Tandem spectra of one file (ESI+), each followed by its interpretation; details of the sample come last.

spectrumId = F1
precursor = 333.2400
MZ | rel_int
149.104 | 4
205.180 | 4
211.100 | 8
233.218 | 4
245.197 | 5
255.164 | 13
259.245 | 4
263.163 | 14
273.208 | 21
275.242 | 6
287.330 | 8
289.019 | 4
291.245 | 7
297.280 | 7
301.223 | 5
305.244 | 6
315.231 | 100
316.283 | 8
Neutral losses: H2O to 315.231. Candidate ion formulas, none certain: C16H33N2O5+, score 0.19. Eluted at 11.9 min.

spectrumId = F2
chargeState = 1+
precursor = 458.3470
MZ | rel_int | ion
93.070 | 5 | C7H9+
103.039 | 44 | C4H7O3+
121.065 | 100 | C8H9O+
133.086 | 50 | 
135.080 | 6 | C9H11O+
147.080 | 14 | C10H11O+
149.096 | 9 | C10H13O+
163.112 | 3 | 
165.091 | 62 | C10H13O2+
177.112 | 6 | 
209.117 | 16 | C12H17O3+
233.189 | 5 | C16H25O+
247.205 | 23 | C17H27O+
277.215 | 4 | 
291.232 | 21 | 
315.180 | 14 | C16H27O6+
[M+NH4]+ of C25H44O6; a weak lead is CCCCCCC(C)(C)c1ccc(OCCOCCOCCOCCOCCO)cc1 or something close to it. Likely class: Benzene and substituted derivatives. (p = 0.51). Eluted at 17.7 min.
Possible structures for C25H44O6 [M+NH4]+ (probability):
CCCCCCC(C)(C)c1ccc(OCCOCCOCCOCCOCCO)cc1 (22%)
CCCCCCCCCc1ccc(OCCOCCOCCOCCOCCO)cc1 (16%)
not listed (62%)

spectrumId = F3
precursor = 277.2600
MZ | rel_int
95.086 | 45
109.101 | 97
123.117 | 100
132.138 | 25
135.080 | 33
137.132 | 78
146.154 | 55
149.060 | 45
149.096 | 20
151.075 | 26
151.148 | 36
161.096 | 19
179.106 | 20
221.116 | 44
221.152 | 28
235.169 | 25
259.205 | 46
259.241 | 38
Fragments with one fitting formula: 146.154 C8H20NO+, 132.138 C7H18NO+. Eluted at 19.0 min.

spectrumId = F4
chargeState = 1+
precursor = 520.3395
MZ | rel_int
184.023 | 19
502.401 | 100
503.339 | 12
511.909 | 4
Ion formula C26H51NO7P+; adduct and structure open. This scan alone may not settle the call. Some main peaks are unassigned, so the spectrum may be mixed. Eluted at 17.0 min.

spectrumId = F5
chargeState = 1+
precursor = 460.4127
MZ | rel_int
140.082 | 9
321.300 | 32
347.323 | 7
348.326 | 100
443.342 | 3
Candidate ion formulas, none certain: C30H54NO2+, score 0.51. If right, neutral C30H53NO2, [M+H]+. Eluted at 12.6 min.

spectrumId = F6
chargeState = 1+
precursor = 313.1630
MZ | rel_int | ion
113.057 | 84 | C4H10NaO2+
127.112 | 3 | 
149.059 | 13 | C9H9O2+
201.037 | 100 | C6H10NaO6+
213.109 | 59 | C9H18NaO4+
230.130 | 3 | 
257.099 | 82 | C10H18NaO6+
277.216 | 9 | 
313.159 | 20 | precursor
C14H26NaO6+; most likely C14H26O6 as [M+Na]+. No structure assigned. (p = 0.74). Eluted at 11.9 min.
Possible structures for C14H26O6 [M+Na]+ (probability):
CC(C)(C)OC(=O)OCCCCOC(=O)OC(C)(C)C (in silico) (14%)
not listed (86%)

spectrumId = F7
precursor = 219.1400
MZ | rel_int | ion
97.065 | 2 | C6H9O+
121.101 | 2 | C9H13+
135.080 | 8 | C9H11O+
135.117 | 2 | C10H15+
149.060 | 16 | C9H9O2+
149.096 | 3 | C10H13O+
149.132 | 2 | C11H17+
159.080 | 2 | C11H11O+
163.075 | 3 | C10H11O2+
163.148 | 2 | C12H19+
173.096 | 5 | C12H13O+
177.091 | 4 | C11H13O2+
177.127 | 3 | C12H17O+
191.107 | 3 | C12H15O2+
191.143 | 2 | C13H19O+
201.091 | 4 | 
201.127 | 5 | C14H17O+
219.138 | 100 | precursor
C14H19O2+; most likely C14H18O2 as [M+H]+. No structure assigned. (p = 0.75). Eluted at 12.1 min.

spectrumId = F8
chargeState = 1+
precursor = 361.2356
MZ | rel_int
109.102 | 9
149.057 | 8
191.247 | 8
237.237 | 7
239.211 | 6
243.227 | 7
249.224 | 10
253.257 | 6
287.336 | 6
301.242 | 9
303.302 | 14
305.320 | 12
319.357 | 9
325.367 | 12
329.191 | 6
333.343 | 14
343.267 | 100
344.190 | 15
Tentative composition C20H34NaO4+. This ion alone may not settle the call. Eluted at 15.1 min.

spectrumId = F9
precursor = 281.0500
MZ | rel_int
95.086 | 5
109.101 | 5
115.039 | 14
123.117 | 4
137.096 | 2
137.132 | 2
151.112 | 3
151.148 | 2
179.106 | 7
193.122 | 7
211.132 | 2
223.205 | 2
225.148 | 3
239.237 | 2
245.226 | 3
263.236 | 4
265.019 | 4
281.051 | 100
Fragments with one fitting formula: 115.039 C5H7O3+, 95.086 C7H11+. Eluted at 16.6 min.

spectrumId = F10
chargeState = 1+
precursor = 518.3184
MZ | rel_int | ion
374.278 | 5 | C18H42NNaO3P+
375.277 | 6 | 
459.276 | 100 | 
460.047 | 6 | 
500.428 | 7 | 
501.397 | 10 | 
Tentatively the lipid LPC 16:0 (C24H50NO7P, [M+Na]+). This scan alone may not settle the call. (p = 0.68). Eluted at 19.1 min.

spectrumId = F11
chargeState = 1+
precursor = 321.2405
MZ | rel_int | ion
109.101 | 3 | C8H13+
123.080 | 1 | C8H11O+
123.117 | 2 | C9H15+
149.060 | 2 | 
151.072 | 10 | C7H12NaO2+
151.111 | 1 | 
209.114 | 3 | C10H18NaO3+
221.151 | 27 | C12H22NaO2+
233.151 | 3 | C13H22NaO2+
235.169 | 2 | 
239.161 | 3 | C12H24NaO3+
245.151 | 6 | 
247.133 | 1 | 
251.161 | 36 | C13H24NaO3+
291.229 | 2 | C17H32NaO2+
303.195 | 2 | 
303.230 | 5 | C18H32NaO2+
321.240 | 100 | precursor
Tentative composition C18H34NaO3+. This spectrum alone may not be enough to confirm it. (p = 0.68). Eluted at 10.4 min.

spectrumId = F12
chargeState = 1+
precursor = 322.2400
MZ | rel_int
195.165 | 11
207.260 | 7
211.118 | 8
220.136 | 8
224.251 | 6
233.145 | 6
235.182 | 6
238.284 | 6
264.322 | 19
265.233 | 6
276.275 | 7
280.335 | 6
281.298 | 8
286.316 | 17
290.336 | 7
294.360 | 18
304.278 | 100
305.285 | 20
Tentative composition C19H32NO3+. This scan alone may not settle the call. Eluted at 12.1 min.

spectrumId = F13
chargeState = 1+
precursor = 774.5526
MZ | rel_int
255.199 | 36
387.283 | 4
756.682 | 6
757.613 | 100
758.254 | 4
Ion formula C38H80NO14+; adduct and structure open. This scan alone may not settle the call. Some main peaks are unassigned, so the spectrum may be mixed. Eluted at 18.9 min.

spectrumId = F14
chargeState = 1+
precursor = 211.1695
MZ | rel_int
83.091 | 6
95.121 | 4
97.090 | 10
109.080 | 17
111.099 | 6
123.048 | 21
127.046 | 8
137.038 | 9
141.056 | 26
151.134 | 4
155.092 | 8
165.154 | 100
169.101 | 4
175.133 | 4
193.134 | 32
Ion formula C13H23O2+; adduct and structure open. This scan alone may not settle the call. Some main peaks are unassigned, so the spectrum may be mixed. Eluted at 10.5 min.

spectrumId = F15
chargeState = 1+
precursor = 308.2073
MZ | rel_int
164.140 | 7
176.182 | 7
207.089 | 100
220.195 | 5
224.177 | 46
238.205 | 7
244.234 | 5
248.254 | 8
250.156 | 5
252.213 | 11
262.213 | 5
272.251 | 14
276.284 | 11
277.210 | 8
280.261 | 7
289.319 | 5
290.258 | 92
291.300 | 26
Tentative composition C14H30NO6+. This ion alone may not settle the call. Some main peaks are unassigned, so the spectrum may be mixed. Eluted at 11.8 min.

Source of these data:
Source: Homo sapiens
MS platform: LTQ Orbitrap Velos
Treatment: icMERS-CoV infection
Material: primary lung fibroblasts
Time: 12 h
Method: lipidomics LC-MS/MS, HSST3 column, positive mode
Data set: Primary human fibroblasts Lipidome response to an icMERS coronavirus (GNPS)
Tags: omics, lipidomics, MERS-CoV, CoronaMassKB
